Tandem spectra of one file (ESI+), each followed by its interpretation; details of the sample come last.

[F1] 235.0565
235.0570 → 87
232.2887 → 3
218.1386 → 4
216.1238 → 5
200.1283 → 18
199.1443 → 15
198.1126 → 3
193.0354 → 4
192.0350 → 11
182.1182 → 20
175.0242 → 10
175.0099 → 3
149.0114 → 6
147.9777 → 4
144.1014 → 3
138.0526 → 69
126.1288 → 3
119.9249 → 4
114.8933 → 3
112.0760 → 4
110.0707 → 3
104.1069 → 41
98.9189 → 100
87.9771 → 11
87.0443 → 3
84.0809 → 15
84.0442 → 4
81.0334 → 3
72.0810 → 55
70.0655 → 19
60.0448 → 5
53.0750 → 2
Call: No annotation. tR 0.2 min.

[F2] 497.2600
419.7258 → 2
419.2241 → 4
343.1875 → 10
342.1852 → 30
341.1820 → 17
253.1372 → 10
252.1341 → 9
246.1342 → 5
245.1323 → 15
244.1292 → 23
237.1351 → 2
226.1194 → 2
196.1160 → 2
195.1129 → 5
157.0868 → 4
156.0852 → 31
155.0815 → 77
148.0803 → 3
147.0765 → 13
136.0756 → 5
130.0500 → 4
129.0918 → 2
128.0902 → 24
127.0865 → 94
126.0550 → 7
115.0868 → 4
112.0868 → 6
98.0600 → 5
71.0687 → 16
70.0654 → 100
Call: Low-mass fragments fit 155.0815 C7H11N2O2+, 147.0765 C5H11N2O3+, 127.0865 C6H11N2O+, 126.0550 C6H8NO2+, 112.0868 C5H10N3+, 98.0600 C5H8NO+, 70.0654 C4H8N+. Possible markers: 70.0654 (proline immonium). tR 0.4 min.

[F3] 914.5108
818.8054 → 4
720.4008 → 5
424.9947 → 4
424.9383 → 4
380.2284 → 25
283.1769 → 24 [C13H23N4O3+]
244.1303 → 32
195.1127 → 28 [C10H15N2O2+]
186.1237 → 25 [C8H16N3O2+]
167.1176 → 21 [C9H15N2O+]
160.0290 → 3
155.0819 → 5 [C7H11N2O2+]
147.0757 → 5 [C5H11N2O3+]
129.1022 → 53 [C6H13N2O+]
126.0550 → 81 [C6H8NO2+]
98.0600 → 66 [C5H8NO+]
76.0421 → 3
70.0654 → 100 [C4H8N+]
63.0611 → 3
Call: Ion formula probably C43H68N11O11+. (p = 0.54). tR 0.5 min.

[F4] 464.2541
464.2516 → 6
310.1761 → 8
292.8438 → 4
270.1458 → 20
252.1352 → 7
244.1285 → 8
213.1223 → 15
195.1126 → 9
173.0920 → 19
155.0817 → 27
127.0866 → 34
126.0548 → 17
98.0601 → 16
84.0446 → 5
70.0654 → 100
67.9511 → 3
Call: Candidate ion formulas, none certain: C27H34N3O4+, score 0.74. If right, neutral C27H33N3O4, [M+H]+. Under C27H34N3O4+: fragments: 310.1761 C15H24N3O4+, 270.1458 C12H20N3O4+, 252.1352 C12H18N3O3+, 244.1285 C10H18N3O4+, 195.1126 C10H15N2O2+, 173.0920 C7H13N2O3+, 155.0817 C7H11N2O2+, 127.0866 C6H11N2O+, 126.0548 C6H8NO2+, 98.0601 C5H8NO+, 84.0446 C4H6NO+, 70.0654 C4H8N+. tR 0.8 min.

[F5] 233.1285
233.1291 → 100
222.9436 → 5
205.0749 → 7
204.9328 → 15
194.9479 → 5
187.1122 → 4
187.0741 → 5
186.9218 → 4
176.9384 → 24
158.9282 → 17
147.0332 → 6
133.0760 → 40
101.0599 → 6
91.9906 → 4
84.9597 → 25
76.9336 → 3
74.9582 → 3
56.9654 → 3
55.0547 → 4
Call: Ion formula probably C13H17N2O2+. The call may need more than this one scan. tR 1.8 min.

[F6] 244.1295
244.1295 → 32 [precursor]
227.1053 → 6
208.1688 → 7
147.0764 → 60 [C5H11N2O3+ loss of C5H7NO]
130.0502 → 15 [C5H8NO3+ loss of C5H10N2O]
110.0714 → 7 [C5H8N3+ loss of C5H10O4]
108.9508 → 4
91.9101 → 4
86.0965 → 5 [C5H12N+ loss of C5H6N2O4]
84.0806 → 3
79.0336 → 3
70.0654 → 100 [C4H8N+ loss of C6H10N2O4]
Call: Likely Pro-Gln, NC(=O)CCC(NC(=O)C1CCCN1)C(=O)O or a close isomer (C10H17N3O4, [M+H]+). (p = 0.82). tR 3.1 min.
Chance of each structure for C10H17N3O4 [M+H]+: Pro-Gln, NC(=O)CCC(NC(=O)C1CCCN1)C(=O)O 0.82; not listed 0.18

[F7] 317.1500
317.1494 → 100 [precursor]
299.1402 → 6 [C17H19N2O3+ loss of H2O]
167.8103 → 6
126.0911 → 12 [C7H12NO+ loss of C10H9NO3]
120.0809 → 23 [C8H10N+ loss of C9H11NO4]
106.9426 → 5
91.9138 → 10
Call: Ion formula probably C17H21N2O4+. (p = 0.51). tR 3.5 min.

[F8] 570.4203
505.4633 → 3
483.7966 → 3
342.3737 → 3
228.2035 → 4
227.2007 → 100 [C14H27O2+]
136.8697 → 3
133.0859 → 11 [C6H13O3+]
105.8550 → 2
91.9121 → 3
89.0598 → 16 [C4H9O2+]
54.9891 → 2
Call: Likely CCCCCCCCCCCC(=O)OCCOCCOCCOCCOCCOCCOCCOCCO or a close isomer (C28H56O10, [M+NH4]+). (p = 0.75). tR 6.7 min.
Chance of each structure for C28H56O10 [M+NH4]+: CCCCCCCCCCCC(=O)OCCOCCOCCOCCOCCOCCOCCOCCO 0.75; not listed 0.25

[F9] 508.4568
491.4301 → 14 [C28H59O6+ loss of NH3]
410.1040 → 7
274.0246 → 6
272.3075 → 7
239.1492 → 11 [C10H23O6+]
177.1122 → 9
145.9503 → 6
138.9876 → 6
133.0861 → 50
97.0943 → 7
89.0598 → 100
85.1016 → 6 [C6H13+]
83.0857 → 6 [C6H11+]
71.0857 → 15 [C5H11+]
57.0704 → 14 [C4H9+]
Call: Ion C28H62NO6+, likely [M+NH4]+ of C28H58O6; structure open. (p = 0.90). tR 9.2 min.
Chance of each structure for C28H58O6 [M+NH4]+: 2-[2-[2-[2-(2-octadecoxyethoxy)ethoxy]ethoxy]ethoxy]ethanol, CCCCCCCCCCCCCCCCCCOCCOCCOCCOCCOCCO 0.49; not listed 0.51

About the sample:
Source: Homo sapiens
Mass spectrometer: Q Exactive
Time: 10:00 h
Extract: 80% methanol
Material: saliva
Title: SEED - Saliva Dataset
MassIVE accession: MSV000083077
